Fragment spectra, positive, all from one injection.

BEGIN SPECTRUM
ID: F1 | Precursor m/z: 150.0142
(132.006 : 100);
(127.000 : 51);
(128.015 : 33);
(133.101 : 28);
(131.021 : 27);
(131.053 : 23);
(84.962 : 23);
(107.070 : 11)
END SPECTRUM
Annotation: No annotation. Eluted at 1.0 min.

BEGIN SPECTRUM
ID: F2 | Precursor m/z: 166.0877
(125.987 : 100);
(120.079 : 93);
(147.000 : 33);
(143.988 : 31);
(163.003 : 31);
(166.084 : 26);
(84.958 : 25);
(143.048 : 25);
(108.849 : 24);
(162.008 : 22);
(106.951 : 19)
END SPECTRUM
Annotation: Composition C9H12NO2+; not identified further. Much of the strong signal is not assigned to this ion. Eluted at 1.0 min.

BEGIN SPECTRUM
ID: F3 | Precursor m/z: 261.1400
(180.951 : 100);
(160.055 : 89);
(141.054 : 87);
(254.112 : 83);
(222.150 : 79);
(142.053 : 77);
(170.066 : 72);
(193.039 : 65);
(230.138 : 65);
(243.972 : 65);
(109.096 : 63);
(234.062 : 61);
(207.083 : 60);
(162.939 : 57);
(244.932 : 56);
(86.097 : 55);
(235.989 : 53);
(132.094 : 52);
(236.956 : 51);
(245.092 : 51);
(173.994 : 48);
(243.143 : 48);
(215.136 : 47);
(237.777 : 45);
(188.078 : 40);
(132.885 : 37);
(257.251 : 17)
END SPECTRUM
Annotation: Losses from the precursor: C5H7NO3 to 132.094. Low-mass fragments fit 86.097 C5H12N+. Possible markers: 86.097 (leucine or isoleucine immonium). Eluted at 1.1 min.

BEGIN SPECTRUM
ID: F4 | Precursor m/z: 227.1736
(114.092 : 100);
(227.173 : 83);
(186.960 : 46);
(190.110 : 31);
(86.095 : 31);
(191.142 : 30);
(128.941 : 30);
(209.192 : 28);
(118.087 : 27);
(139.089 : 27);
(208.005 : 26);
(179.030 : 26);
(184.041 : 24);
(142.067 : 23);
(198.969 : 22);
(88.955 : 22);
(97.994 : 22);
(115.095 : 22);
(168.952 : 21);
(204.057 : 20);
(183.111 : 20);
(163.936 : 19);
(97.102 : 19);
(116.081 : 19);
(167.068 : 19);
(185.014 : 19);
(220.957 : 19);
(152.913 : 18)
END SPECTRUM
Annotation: The ion at 114.092 would be the monomer if this is a proton-bound dimer. Low-mass fragments fit 118.087 C5H12NO2+. Eluted at 1.1 min.

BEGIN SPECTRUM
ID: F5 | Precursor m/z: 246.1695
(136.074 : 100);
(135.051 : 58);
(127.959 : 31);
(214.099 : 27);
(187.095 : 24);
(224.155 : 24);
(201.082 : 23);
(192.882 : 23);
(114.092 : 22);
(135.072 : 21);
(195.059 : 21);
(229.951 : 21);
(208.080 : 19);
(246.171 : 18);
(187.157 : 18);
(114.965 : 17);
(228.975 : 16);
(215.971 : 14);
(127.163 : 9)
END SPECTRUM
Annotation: Losses from the precursor: C3H9N to 187.095. Low-mass fragments fit 114.092 C6H12NO+. Eluted at 1.3 min.

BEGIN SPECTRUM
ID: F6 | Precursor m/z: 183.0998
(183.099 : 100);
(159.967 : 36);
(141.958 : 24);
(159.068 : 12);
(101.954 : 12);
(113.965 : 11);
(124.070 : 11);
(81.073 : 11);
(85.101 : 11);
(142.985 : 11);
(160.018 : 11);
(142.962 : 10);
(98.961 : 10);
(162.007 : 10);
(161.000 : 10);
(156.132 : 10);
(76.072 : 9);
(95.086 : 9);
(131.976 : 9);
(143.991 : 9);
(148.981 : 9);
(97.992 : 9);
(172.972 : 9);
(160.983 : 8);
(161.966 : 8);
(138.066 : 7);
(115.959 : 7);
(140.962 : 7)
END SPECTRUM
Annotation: Low-mass fragments fit 138.066 C6H8N3O+, 85.101 C6H13+. Eluted at 1.6 min.

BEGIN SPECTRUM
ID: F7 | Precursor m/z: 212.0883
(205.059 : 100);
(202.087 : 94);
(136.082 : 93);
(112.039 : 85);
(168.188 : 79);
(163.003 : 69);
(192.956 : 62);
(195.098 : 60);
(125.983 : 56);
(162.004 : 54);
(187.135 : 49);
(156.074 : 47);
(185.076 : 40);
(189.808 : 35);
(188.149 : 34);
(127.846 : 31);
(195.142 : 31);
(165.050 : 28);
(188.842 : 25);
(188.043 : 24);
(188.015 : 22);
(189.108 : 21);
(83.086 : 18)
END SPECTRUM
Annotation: Losses from the precursor: HCN to 185.076. Low-mass fragments fit 83.086 C6H11+. Eluted at 2.1 min.

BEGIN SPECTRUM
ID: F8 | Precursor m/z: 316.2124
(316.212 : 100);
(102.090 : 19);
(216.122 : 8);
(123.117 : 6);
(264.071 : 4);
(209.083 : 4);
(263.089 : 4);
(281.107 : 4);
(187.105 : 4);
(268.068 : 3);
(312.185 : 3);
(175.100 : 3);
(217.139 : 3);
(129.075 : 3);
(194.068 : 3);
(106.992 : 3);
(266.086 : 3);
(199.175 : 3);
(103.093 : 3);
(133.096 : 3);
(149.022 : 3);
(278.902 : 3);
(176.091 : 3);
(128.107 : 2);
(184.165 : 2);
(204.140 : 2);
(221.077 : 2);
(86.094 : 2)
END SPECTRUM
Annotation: Tentative composition C16H30NO5+. A better scan would help confirm this. Eluted at 2.2 min.

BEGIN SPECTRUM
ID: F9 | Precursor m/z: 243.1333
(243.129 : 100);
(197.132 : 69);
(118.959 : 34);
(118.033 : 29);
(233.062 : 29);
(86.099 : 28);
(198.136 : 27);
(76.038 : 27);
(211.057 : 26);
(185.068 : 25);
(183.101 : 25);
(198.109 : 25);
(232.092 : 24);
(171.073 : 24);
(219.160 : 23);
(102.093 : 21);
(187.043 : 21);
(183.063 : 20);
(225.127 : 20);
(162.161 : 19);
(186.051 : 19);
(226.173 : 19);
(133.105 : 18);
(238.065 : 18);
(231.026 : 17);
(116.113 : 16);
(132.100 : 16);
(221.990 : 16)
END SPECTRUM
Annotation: Losses from the precursor: CH3NO to 198.109. Eluted at 2.4 min.

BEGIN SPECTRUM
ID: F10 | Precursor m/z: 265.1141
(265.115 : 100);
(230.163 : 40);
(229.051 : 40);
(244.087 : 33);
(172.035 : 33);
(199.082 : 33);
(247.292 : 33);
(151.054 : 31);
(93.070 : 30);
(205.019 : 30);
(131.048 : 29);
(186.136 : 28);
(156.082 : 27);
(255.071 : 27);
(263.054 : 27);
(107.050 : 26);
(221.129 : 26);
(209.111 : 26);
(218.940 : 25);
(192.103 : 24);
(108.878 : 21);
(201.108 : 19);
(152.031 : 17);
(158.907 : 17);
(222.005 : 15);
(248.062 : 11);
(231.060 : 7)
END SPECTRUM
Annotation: Low-mass fragments fit 93.070 C7H9+. Eluted at 2.5 min.

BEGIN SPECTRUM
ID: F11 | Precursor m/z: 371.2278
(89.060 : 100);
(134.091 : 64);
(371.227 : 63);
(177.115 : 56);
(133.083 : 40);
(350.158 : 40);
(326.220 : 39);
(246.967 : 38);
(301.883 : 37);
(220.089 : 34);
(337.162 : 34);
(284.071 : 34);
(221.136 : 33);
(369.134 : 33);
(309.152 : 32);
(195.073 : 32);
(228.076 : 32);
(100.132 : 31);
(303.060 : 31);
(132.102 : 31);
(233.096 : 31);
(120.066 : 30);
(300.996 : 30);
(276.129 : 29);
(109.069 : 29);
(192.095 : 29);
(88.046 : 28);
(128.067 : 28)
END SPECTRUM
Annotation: Composition C16H35O9+; not identified further. A better scan would help confirm this. Much of the strong signal is not assigned to this ion. Eluted at 2.6 min.

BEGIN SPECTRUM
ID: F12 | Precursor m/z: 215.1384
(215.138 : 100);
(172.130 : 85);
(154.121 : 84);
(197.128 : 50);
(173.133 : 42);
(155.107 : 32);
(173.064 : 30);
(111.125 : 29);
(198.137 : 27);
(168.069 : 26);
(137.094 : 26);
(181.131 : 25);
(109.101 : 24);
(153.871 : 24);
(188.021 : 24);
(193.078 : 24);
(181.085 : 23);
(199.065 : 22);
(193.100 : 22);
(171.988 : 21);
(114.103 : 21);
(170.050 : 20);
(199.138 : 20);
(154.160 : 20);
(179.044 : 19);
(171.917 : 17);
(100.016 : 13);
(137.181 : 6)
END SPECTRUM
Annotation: Losses from the precursor: HNCO to 172.130. Low-mass fragments fit 155.107 C9H15O2+, 109.101 C8H13+. Eluted at 2.7 min.

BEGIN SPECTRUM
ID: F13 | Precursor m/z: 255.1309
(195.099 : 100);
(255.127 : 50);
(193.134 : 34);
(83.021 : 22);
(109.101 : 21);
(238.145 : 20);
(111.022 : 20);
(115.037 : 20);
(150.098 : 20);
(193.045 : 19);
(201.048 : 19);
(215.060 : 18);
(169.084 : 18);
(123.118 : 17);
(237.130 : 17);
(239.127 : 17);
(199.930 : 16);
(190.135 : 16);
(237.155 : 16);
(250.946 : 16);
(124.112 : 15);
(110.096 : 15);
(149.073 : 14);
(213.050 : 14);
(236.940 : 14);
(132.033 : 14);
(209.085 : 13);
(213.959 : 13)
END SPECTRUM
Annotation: Low-mass fragments fit 124.112 C8H14N+, 110.096 C7H12N+. Eluted at 2.7 min.

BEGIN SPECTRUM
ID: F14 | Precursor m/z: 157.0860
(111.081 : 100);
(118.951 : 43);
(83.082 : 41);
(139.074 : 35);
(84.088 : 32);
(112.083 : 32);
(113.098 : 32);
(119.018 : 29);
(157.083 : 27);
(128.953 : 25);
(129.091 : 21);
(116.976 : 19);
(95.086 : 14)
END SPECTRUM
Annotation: Tentative composition C8H13O3+. This ion alone may not settle the call. Eluted at 2.8 min.

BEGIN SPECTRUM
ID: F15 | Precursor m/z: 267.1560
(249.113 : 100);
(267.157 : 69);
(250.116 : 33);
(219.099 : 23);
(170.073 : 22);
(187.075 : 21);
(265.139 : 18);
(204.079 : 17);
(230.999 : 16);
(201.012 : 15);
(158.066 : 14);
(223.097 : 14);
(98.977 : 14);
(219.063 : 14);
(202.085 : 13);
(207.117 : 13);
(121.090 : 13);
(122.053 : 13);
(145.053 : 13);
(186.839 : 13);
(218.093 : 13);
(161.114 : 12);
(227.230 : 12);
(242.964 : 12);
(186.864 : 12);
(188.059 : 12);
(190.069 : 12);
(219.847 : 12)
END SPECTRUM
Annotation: Unknown. Eluted at 2.8 min.

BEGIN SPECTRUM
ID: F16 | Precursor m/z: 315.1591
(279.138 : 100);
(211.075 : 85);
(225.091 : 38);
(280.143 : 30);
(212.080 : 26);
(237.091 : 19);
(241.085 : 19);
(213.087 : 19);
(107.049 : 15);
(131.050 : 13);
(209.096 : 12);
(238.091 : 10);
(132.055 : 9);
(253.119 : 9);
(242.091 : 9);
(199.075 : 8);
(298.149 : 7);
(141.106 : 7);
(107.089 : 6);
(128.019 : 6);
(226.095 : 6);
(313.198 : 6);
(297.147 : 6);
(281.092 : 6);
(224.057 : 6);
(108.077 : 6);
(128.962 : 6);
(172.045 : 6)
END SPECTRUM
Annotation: [M+H]+ of C19H22O4; a weak lead is Oc1ccc2cc1Oc1ccc(cc1)CCC(O)CC(O)CC2 or something close to it. Eluted at 2.8 min.
Peak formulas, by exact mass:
- 297.147 = C19H21O3+ (H2O lost)
- 279.138 = C19H19O2+ (2 H2O lost)
- 241.085 = C15H13O3+ (C4H10O lost)
- 237.091 = C16H13O2+ (C3H10O2 lost)
- 225.091 = C15H13O2+ (C4H10O2 lost)
- 211.075 = C14H11O2+ (C5H12O2 lost)
- 209.096 = C15H13O+ (C4H10O3 lost)
- 199.075 = C13H11O2+ (C6H12O2 lost)
- 131.050 = C9H7O+ (C10H16O3 lost)
- 107.049 = C7H7O+
Chance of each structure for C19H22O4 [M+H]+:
- 0.32 Oc1ccc2cc1Oc1ccc(cc1)CCC(O)CC(O)CC2
- 0.04 Oc1ccc2cc1Oc1ccc(cc1)CCCCC(O)C(O)C2 (in silico)
- 0.04 Oc1ccc2cc1Oc1ccc(cc1)C(O)CCCC(O)CC2
- 0.03 Oc1ccc2cc1Oc1ccc(cc1)C(O)CC(O)CCCC2
- 0.57 other

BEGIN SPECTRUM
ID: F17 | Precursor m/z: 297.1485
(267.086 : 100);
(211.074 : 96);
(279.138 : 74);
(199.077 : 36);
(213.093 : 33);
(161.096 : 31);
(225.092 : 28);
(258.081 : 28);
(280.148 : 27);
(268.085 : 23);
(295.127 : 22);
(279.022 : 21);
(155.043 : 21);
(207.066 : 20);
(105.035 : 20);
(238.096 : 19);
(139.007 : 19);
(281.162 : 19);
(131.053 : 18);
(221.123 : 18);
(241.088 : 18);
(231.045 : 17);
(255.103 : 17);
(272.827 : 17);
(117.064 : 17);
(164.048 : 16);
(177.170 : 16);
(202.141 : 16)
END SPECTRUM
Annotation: Tentative composition C15H17N6O+. Much of the strong signal is not assigned to this ion. Eluted at 2.8 min.

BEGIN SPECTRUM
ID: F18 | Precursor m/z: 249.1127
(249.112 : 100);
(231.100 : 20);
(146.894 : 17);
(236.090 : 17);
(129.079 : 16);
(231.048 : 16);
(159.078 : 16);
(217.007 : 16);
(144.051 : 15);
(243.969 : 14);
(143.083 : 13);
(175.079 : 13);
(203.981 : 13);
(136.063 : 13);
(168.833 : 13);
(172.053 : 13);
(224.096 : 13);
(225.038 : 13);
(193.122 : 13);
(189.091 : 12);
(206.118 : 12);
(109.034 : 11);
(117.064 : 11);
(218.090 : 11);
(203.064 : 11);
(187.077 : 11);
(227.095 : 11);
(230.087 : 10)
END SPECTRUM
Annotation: Tentative composition C14H17O4+. A better scan would help confirm this. Much of the strong signal is not assigned to this ion. Eluted at 2.8 min.

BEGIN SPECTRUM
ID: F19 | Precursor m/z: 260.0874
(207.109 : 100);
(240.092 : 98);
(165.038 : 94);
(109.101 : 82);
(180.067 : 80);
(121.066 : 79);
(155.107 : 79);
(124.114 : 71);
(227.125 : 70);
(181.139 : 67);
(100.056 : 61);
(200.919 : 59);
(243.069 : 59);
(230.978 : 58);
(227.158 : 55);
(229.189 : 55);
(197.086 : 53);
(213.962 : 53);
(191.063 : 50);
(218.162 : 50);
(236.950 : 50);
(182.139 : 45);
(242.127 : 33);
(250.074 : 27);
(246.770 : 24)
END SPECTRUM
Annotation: Low-mass fragments fit 109.101 C8H13+. Eluted at 2.9 min.

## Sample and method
Organism or sample type: Homo sapiens
MS platform: maXis
This injection: material: hand skin swab; clinical group: healthy; method: C18 reverse phase, ESI positive, maXis; extract: ethanol-water (1:1)
Title: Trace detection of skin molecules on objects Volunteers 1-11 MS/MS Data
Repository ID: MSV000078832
